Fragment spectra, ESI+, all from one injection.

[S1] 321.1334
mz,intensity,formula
321.1343,100,C17H21O6+ (precursor)
303.1605,39,
303.1243,49,C17H19O5+ (loss of H2O)
303.0889,18,
289.1122,29,
289.0711,20,
285.1493,18,
275.1288,36,C16H19O4+ (loss of CH2O2)
261.1136,44,C15H17O4+ (loss of C2H4O2)
261.0768,25,C14H13O5+ (loss of C3H8O)
257.1539,18,
257.1168,34,
247.0945,17,
243.1366,20,
243.1011,49,
243.0655,22,C14H11O4+ (loss of C3H10O2)
233.1160,29,
229.1219,35,
229.0857,28,C14H13O3+ (loss of C3H8O3)
219.1003,21,
215.1069,45,C14H15O2+
215.0704,22,C13H11O3+
201.0911,33,C13H13O2+
197.0966,19,C14H13O+
187.1125,23,C13H15O+
187.0759,20,C12H11O2+
175.0750,18,
173.0962,38,C12H13O+
164.0708,68,
159.1173,21,C12H15+
159.0805,22,C11H11O+
157.1015,18,C12H13+
145.1015,20,C11H13+
138.0914,20,
109.0652,18,C7H9O+
99.0448,30,C5H7O2+
ID: Composition C17H21O6+; not identified further. Confidence 1.00. RT 221 s.

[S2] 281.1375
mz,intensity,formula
281.1393,93,C15H21O5+ (precursor)
263.1288,100,C15H19O4+ (loss of H2O)
263.0925,30,
249.1116,28,
249.0745,40,
245.1171,40,C15H17O3+ (loss of 2 H2O)
235.1334,61,C14H19O3+ (loss of CH2O2)
235.0973,27,C13H15O4+ (loss of C2H6O)
231.1015,35,C14H15O3+ (loss of CH6O2)
221.1160,58,
221.0801,62,
221.0465,26,
217.1225,74,C14H17O2+ (loss of CH2O2 + H2O)
207.1019,25,C12H15O3+ (loss of C3H6O2)
207.0648,30,
203.1070,72,C13H15O2+ (loss of C2H6O3)
203.0705,48,C12H11O3+ (loss of C3H10O2)
193.1221,26,C12H17O2+ (loss of C3H4O3)
193.0860,43,C11H13O3+ (loss of C4H8O2)
189.1277,38,C13H17O+ (loss of C2H4O4)
189.0910,48,C12H13O2+ (loss of C3H8O3)
189.0549,29,
177.0915,38,C11H13O2+
175.1120,55,C12H15O+
175.0758,66,C11H11O2+
163.0759,27,C10H11O2+
161.0963,63,C11H13O+
161.0601,36,C10H9O2+
157.1013,28,C12H13+
151.0755,43,C9H11O2+
147.1167,25,C11H15+
147.0808,43,C10H11O+
133.1017,39,C10H13+
133.0650,25,C9H9O+
119.0860,34,C9H11+
105.0704,37,C8H9+
ID: C15H21O5+; most likely C15H20O5 as [M+H]+. No structure assigned. Confidence 0.87. RT 221 s.

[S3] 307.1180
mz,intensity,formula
307.1187,100,C16H19O6+ (precursor)
289.1442,55,
289.1085,42,C16H17O5+ (loss of H2O)
275.0959,34,
275.0576,24,
271.1337,23,
261.1485,30,
261.1127,46,C15H17O4+ (loss of CH2O2)
247.1313,25,
247.0963,52,C14H15O4+ (loss of C2H4O2)
247.0600,29,C13H11O5+ (loss of C3H8O)
243.1380,26,
243.1014,30,C15H15O3+ (loss of CH2O2 + H2O)
233.1144,31,
229.1222,34,C15H17O2+ (loss of CH2O4)
229.0862,50,C14H13O3+ (loss of C2H6O3)
219.1014,39,C13H15O3+ (loss of C3H4O3)
215.1068,38,C14H15O2+ (loss of C2H4O4)
215.0699,22,
205.0855,24,
203.1062,20,
201.1278,28,C14H17O+
201.0912,50,C13H13O2+
191.1068,21,C12H15O2+
189.0911,25,C12H13O2+
187.1119,49,C13H15O+
187.0756,34,C12H11O2+
177.0919,24,C11H13O2+
173.0961,43,C12H13O+
159.1170,30,C12H15+
159.0808,35,C11H11O+
157.1014,26,C12H13+
149.0961,20,C10H13O+
145.1016,24,C11H13+
119.0859,21,C9H11+
105.0702,21,C8H9+
ID: Composition C16H19O6+; not identified further. May be an in-source fragment. Confidence 0.93. RT 225 s.

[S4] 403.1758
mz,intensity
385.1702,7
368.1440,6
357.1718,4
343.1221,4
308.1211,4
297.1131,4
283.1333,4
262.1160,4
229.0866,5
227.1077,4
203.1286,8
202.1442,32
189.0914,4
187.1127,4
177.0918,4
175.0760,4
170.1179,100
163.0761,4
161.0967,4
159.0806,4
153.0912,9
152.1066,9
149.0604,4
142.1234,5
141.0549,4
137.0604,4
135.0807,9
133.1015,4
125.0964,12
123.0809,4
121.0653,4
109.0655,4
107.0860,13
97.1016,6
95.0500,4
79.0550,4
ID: Tentative composition C22H27O7+. A better scan would help confirm this. Much of the strong signal is not assigned to this ion. RT 226 s.

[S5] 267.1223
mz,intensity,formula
267.1236,44,C14H19O5+ (precursor)
249.1494,65,
249.1128,37,C14H17O4+ (loss of H2O)
235.0963,28,C13H15O4+ (loss of CH4O)
231.1383,69,
221.1535,36,
221.1177,32,C13H17O3+ (loss of CH2O2)
207.1014,44,C12H15O3+ (loss of C2H4O2)
207.0631,25,
203.1435,100,
203.1074,18,C13H15O2+ (loss of CH2O2 + H2O)
193.0865,22,C11H13O3+ (loss of C3H6O2)
193.0134,23,
189.1275,19,C13H17O+ (loss of CH2O4)
189.0913,34,C12H13O2+ (loss of C2H6O3)
189.0549,17,C11H9O3+ (loss of C3H10O2)
179.1068,29,C11H15O2+ (loss of C3H4O3)
179.0713,18,C10H11O3+ (loss of C4H8O2)
175.1488,17,
175.1123,17,C12H15O+ (loss of C2H4O4)
175.0756,23,C11H11O2+ (loss of C3H8O3)
165.0911,26,C10H13O2+
163.0756,18,C10H11O2+
161.0964,57,C11H13O+
153.0547,17,C8H9O3+
149.0964,29,C10H13O+
147.0805,27,C10H11O+
145.1015,20,C11H13+
135.0807,17,C9H11O+
133.1014,35,C10H13+
121.1016,71,C9H13+
119.0859,30,C9H11+
113.0601,17,C6H9O2+
107.0862,21,C8H11+
105.0704,21,C8H9+
93.0706,18,C7H9+
ID: Tentative composition C14H19O5+. Confidence 0.79. RT 228 s.

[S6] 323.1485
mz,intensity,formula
323.1494,71,C17H23O6+ (precursor)
305.1390,47,C17H21O5+ (loss of H2O)
305.1026,20,
291.1243,36,C16H19O5+ (loss of CH4O)
291.0883,24,
287.1288,20,C17H19O4+ (loss of 2 H2O)
277.1443,27,C16H21O4+ (loss of CH2O2)
273.1131,25,C16H17O4+ (loss of CH6O2)
263.1289,43,C15H19O4+ (loss of C2H4O2)
263.0926,32,C14H15O5+ (loss of C3H8O)
263.0557,28,
259.1336,33,C16H19O3+ (loss of CH2O2 + H2O)
259.0605,100,
249.1125,22,C14H17O4+ (loss of C3H6O2)
245.1174,55,C15H17O3+ (loss of C2H6O3)
245.0806,30,C14H13O4+ (loss of C3H10O2)
231.1011,36,
231.0653,77,
227.1072,26,C15H15O2+ (loss of C2H8O4)
217.1223,45,C14H17O2+
217.0863,33,C13H13O3+
217.0502,28,
213.0914,21,C14H13O2+
203.1070,45,C13H15O2+
203.0702,37,C12H11O3+
199.1119,24,C14H15O+
189.0913,32,C12H13O2+
189.0551,19,C11H9O3+
187.1123,18,C13H15O+
185.0963,29,C13H13O+
175.1117,24,C12H15O+
175.0758,38,C11H11O2+
173.0965,25,C12H13O+
171.1171,25,C13H15+
161.0963,29,C11H13O+
157.1014,29,C12H13+
ID: C17H23O6+; most likely C17H22O6 as [M+H]+. No structure assigned. Confidence 0.76. RT 229 s.

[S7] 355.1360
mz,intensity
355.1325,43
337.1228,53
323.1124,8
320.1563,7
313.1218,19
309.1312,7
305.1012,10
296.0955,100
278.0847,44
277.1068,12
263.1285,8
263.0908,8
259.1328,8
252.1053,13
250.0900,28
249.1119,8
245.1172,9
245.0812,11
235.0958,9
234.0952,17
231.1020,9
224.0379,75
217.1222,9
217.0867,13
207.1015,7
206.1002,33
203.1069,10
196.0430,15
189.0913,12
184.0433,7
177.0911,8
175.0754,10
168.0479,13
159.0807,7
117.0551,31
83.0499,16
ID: Probably not a sample metabolite as such: calcium adduct ion, CaC15H27N2O3S+. Confidence 0.61. RT 232 s.

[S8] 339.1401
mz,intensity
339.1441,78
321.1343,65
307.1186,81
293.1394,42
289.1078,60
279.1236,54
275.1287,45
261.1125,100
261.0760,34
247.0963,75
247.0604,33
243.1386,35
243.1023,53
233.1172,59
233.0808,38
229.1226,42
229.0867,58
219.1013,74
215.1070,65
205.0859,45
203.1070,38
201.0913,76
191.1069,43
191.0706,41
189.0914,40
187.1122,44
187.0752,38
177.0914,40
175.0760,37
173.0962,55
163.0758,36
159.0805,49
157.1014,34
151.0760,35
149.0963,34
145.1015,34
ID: Probably not a sample metabolite as such: calcium adduct ion, CaC12H29NO5S+. Confidence 0.51. RT 232 s.

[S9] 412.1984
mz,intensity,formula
395.1741,42,C20H27O8+ (loss of NH3)
395.1233,23,
377.1985,22,
377.1602,100,C20H25O7+ (loss of H2O + NH3)
377.1216,29,
363.1448,48,C19H23O7+ (loss of CH7NO)
363.1071,26,
359.1875,21,
359.1495,61,C20H23O6+ (loss of 2 H2O + NH3)
349.1661,36,C19H25O6+ (loss of CH5NO2)
349.1285,24,C18H21O7+ (loss of C2H9NO)
345.1345,44,C19H21O6+ (loss of CH9NO2)
345.0971,21,
335.1449,25,
335.1126,23,C17H19O7+ (loss of C3H11NO)
331.1550,38,C19H23O5+ (loss of CH7NO3)
327.1237,25,C19H19O5+ (loss of CH11NO3)
317.1392,62,C18H21O5+ (loss of C2H9NO3)
317.1024,26,C17H17O6+ (loss of C3H13NO2)
313.1445,23,C19H21O4+ (loss of CH9NO4)
303.1593,20,C18H23O4+
303.1235,30,C17H19O5+
299.1285,48,C18H19O4+
289.1439,32,C17H21O4+
289.1082,24,
285.1131,26,C17H17O4+
271.1334,34,C17H19O3+
271.0973,22,
257.1171,31,
243.1022,26,
229.1220,33,C15H17O2+
215.1068,20,C14H15O2+
211.1130,29,C15H15O+
137.0599,20,C8H9O2+
117.0551,55,C5H9O3+
89.0605,22,C4H9O2+
ID: Tentative composition C20H30NO8+. A better scan would help confirm this. Confidence 0.71. RT 235 s.

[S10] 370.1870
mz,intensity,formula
353.1604,47,C18H25O7+ (loss of NH3)
353.1233,26,
335.1861,15,
335.1497,88,C18H23O6+ (loss of H2O + NH3)
335.1121,24,
321.1342,32,C17H21O6+ (loss of CH7NO)
321.0974,22,
317.1390,33,C18H21O5+ (loss of 2 H2O + NH3)
307.1548,38,C17H23O5+ (loss of CH5NO2)
307.1181,16,C16H19O6+ (loss of C2H9NO)
303.1234,33,C17H19O5+ (loss of CH9NO2)
293.1389,19,C16H21O5+ (loss of C2H7NO2)
293.1027,17,C15H17O6+ (loss of C3H11NO)
289.1441,40,C17H21O4+ (loss of CH7NO3)
285.1132,16,C17H17O4+ (loss of CH11NO3)
275.1285,44,C16H19O4+ (loss of C2H9NO3)
275.0923,24,C15H15O5+ (loss of C3H13NO2)
271.1335,15,C17H19O3+ (loss of CH9NO4)
261.1486,19,C16H21O3+
261.1125,23,C15H17O4+
257.1182,29,C16H17O3+
247.1331,27,C15H19O3+
247.0967,17,
233.1175,21,C14H17O3+
233.0814,16,
229.1230,25,C15H17O2+
215.1073,25,
213.1272,15,C15H17O+
187.1121,20,C13H15O+
159.1170,15,C12H15+
133.0863,16,C6H13O3+
131.0707,17,C6H11O3+
117.0551,100,C5H9O3+
99.0447,96,C5H7O2+
89.0604,21,C4H9O2+
87.0448,44,C4H7O2+
ID: Tentative composition C18H28NO7+. Another ion of the same compound would help confirm this. Confidence 0.76. RT 236 s.

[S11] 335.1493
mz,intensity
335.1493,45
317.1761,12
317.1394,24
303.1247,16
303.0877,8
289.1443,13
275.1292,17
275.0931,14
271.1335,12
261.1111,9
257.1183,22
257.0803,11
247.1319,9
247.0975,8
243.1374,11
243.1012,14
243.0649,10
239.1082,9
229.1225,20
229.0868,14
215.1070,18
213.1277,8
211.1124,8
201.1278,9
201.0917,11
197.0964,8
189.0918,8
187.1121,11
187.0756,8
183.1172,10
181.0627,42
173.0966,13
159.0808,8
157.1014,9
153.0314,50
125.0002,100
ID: Composition C18H23O6+; not identified further. RT 237 s.

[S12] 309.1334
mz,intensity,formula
309.1332,100,C16H21O6+ (precursor)
291.1601,54,
291.1236,69,C16H19O5+ (loss of H2O)
277.1442,38,
277.1079,53,C15H17O5+ (loss of CH4O)
263.1288,65,C15H19O4+ (loss of CH2O2)
259.1336,48,
259.0974,50,C15H15O4+ (loss of CH6O2)
250.0901,85,
249.1122,85,C14H17O4+ (loss of C2H4O2)
249.0754,39,
245.1176,47,C15H17O3+ (loss of CH2O2 + H2O)
235.0967,41,C13H15O4+ (loss of C3H6O2)
231.1380,91,C15H19O2+ (loss of CH2O4)
231.1022,98,C14H15O3+ (loss of C2H6O3)
221.1172,30,C13H17O3+ (loss of C3H4O3)
217.1225,47,C14H17O2+ (loss of C2H4O4)
217.0865,63,C13H13O3+ (loss of C3H8O3)
217.0514,29,
213.0919,29,C14H13O2+ (loss of C2H8O4)
205.1228,30,C13H17O2+
203.1069,80,C13H15O2+
203.0702,35,C12H11O3+
189.0914,80,C12H13O2+
187.1119,29,C13H15O+
185.0964,33,C13H13O+
175.1120,44,C12H15O+
175.0758,63,C11H11O2+
173.0963,30,C12H13O+
161.0964,50,C11H13O+
159.1172,30,C12H15+
157.1015,37,C12H13+
147.0806,34,C10H11O+
145.1012,33,C11H13+
133.1015,28,C10H13+
119.0859,33,C9H11+
ID: C16H21O6+; most likely C16H20O6 as [M+H]+. No structure assigned. Confidence 0.83. RT 238 s.

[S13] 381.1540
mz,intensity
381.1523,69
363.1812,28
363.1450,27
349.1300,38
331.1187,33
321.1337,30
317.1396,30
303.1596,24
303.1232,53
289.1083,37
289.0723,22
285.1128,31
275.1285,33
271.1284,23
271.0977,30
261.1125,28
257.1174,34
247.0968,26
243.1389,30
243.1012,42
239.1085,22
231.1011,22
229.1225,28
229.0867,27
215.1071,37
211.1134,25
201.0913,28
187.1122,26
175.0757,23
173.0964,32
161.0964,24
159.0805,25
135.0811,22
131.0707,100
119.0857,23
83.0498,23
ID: Losses from the precursor: CH4O to 349.1300, C2H4O2 to 321.1337, CH2O2 + H2O to 317.1396, C6H12O6 to 201.0913. Low-mass fragments fit 135.0811 C9H11O+, 119.0857 C9H11+, 83.0498 C5H7O+. No confident formula. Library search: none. RT 241 s.

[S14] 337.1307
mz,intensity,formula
337.1274,100,C17H21O7+ (precursor)
319.1548,70,
319.1180,43,C17H19O6+ (loss of H2O)
305.1395,58,
305.1042,53,C16H17O6+ (loss of CH4O)
301.1443,37,
291.1602,41,
287.1285,59,
277.1441,54,
277.1080,70,C15H17O5+ (loss of C2H4O2)
277.0722,38,C14H13O6+ (loss of C3H8O)
273.1490,41,
259.1335,90,C16H19O3+ (loss of CH2O4)
259.0975,65,C15H15O4+ (loss of C2H6O3)
245.1178,63,C15H17O3+ (loss of C2H4O4)
245.0809,65,C14H13O4+ (loss of C3H8O3)
241.1232,43,C16H17O2+ (loss of CH4O5)
231.1381,57,C15H19O2+
231.1017,82,C14H15O3+
227.1074,43,C15H15O2+
217.1221,61,C14H17O2+
217.0863,73,C13H13O3+
213.1274,44,C15H17O+
213.0915,43,C14H13O2+
203.1070,47,C13H15O2+
203.0708,43,C12H11O3+
199.1122,49,C14H15O+
189.0911,64,C12H13O2+
185.0961,47,C13H13O+
175.1121,41,C12H15O+
175.0759,48,C11H11O2+
173.0963,48,C12H13O+
171.1171,53,C13H15+
161.0965,43,C11H13O+
157.1013,46,C12H13+
119.0858,38,C9H11+
ID: Tentative composition C17H21O7+. Confidence 0.65. RT 244 s.

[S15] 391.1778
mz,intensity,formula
391.1759,71,C21H27O7+ (precursor)
373.2093,17,
373.1650,35,C21H25O6+ (loss of H2O)
359.1532,19,
345.1709,22,C20H25O5+ (loss of CH2O2)
331.1559,18,C19H23O5+ (loss of C2H4O2)
331.1192,22,C18H19O6+ (loss of C3H8O)
327.1592,15,C20H23O4+ (loss of CH2O2 + H2O)
313.1446,23,C19H21O4+ (loss of C2H6O3)
313.1079,17,C18H17O5+ (loss of C3H10O2)
299.1289,20,C18H19O4+ (loss of C3H8O3)
295.1334,16,C19H19O3+ (loss of C2H8O4)
285.1490,21,C18H21O3+
285.1136,24,C17H17O4+
271.1337,19,C17H19O3+
271.0985,18,C16H15O4+
267.1388,15,C18H19O2+
257.1169,17,C16H17O3+
253.1227,22,C17H17O2+
243.1014,18,C15H15O3+
239.1090,18,C16H15O2+
225.1274,19,C16H17O+
206.1272,16,
201.0919,18,C13H13O2+
187.1124,18,C13H15O+
159.1171,18,C12H15+
159.0812,15,C11H11O+
149.0596,21,C9H9O2+
149.0236,100,C8H5O3+
135.0807,19,C9H11O+
121.0653,16,C8H9O+
119.0861,19,C9H11+
117.0551,36,C5H9O3+
109.0655,18,C7H9O+
107.0860,16,C8H11+
95.0500,15,C6H7O+
ID: Tentative composition C21H27O7+. A better scan would help confirm this. Confidence 0.60. RT 246 s.
Possible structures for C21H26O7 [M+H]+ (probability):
  34% Salvinorin B, COC(=O)C1CC(O)C(=O)C2C1(C)CCC1C(=O)OC(c3ccoc3)CC12C
  66% none of these

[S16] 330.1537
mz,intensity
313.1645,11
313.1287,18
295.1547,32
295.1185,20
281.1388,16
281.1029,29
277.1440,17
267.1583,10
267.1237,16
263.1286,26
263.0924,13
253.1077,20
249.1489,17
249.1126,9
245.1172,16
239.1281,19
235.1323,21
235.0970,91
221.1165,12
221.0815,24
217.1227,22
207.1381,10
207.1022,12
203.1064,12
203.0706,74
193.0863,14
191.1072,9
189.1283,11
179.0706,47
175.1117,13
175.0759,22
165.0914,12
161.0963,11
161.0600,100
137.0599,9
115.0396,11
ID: Probably not a sample metabolite as such: calcium adduct ion, CaC10H27N4O4Na+. Confidence 0.58. RT 247 s.

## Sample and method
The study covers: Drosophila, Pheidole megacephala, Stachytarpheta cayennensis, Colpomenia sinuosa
Instrument: Q Exactive
Preparation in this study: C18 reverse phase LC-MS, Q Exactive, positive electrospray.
Latitude and longitude as deposited: 21.63 N, 158.05 W
Extract: methanol (100%)
Method: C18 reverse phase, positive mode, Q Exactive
Material: seawater dissolved organic matter
Study: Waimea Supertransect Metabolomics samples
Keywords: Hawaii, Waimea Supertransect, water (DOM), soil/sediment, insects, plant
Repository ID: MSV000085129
